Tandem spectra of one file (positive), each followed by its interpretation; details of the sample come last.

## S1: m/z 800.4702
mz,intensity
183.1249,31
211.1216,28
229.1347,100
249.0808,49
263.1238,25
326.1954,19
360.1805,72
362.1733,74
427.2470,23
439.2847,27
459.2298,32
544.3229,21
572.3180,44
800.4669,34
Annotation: No annotation. RT 207 s.

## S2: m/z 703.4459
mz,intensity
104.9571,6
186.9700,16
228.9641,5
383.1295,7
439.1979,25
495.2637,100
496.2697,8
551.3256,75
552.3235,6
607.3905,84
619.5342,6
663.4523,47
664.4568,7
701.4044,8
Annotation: Best ion formula, uncertain: C42H65NaO5P+. Confidence 0.87. RT 508 s.

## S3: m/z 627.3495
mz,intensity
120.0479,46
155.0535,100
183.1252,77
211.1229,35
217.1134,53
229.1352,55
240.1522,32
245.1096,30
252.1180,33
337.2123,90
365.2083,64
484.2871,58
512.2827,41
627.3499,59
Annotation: Unassigned. RT 187 s.

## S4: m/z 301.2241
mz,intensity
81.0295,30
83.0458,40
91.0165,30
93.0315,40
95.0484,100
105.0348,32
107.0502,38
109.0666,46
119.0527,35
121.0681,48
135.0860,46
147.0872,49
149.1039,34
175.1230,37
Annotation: Unknown. RT 248 s.

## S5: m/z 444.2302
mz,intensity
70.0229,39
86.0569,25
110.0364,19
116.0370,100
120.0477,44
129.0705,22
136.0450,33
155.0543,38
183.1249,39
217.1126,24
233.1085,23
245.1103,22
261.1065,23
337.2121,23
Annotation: Unassigned. RT 201 s.

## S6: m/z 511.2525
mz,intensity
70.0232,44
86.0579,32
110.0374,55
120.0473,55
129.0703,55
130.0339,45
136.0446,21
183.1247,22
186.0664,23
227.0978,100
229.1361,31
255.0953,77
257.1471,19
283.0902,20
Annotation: No annotation. RT 216 s.

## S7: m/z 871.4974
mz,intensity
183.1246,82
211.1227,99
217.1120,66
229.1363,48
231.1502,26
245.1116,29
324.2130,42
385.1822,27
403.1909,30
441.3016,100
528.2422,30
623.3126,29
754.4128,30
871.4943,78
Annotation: No confident match or formula. RT 211 s.

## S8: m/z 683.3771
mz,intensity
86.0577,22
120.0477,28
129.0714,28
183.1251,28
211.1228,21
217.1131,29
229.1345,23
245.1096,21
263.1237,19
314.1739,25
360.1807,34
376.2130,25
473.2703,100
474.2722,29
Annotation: No annotation. RT 215 s.

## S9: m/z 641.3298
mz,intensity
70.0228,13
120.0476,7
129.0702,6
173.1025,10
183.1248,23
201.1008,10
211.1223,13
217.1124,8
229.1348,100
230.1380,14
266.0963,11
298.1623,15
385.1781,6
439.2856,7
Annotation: Low-mass fragments fit 173.1025 C6H13N4O2+. RT 202 s.

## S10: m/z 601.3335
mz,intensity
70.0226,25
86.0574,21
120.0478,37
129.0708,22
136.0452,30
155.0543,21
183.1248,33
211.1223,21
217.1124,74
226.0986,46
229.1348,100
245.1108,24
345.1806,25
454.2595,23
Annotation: No confident match or formula. RT 190 s.

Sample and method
Species: Paenibacillus
Instrument: impact HD
Run details: time: 96 h; medium: Nutrient Broth; material: bacterial culture extract
Title: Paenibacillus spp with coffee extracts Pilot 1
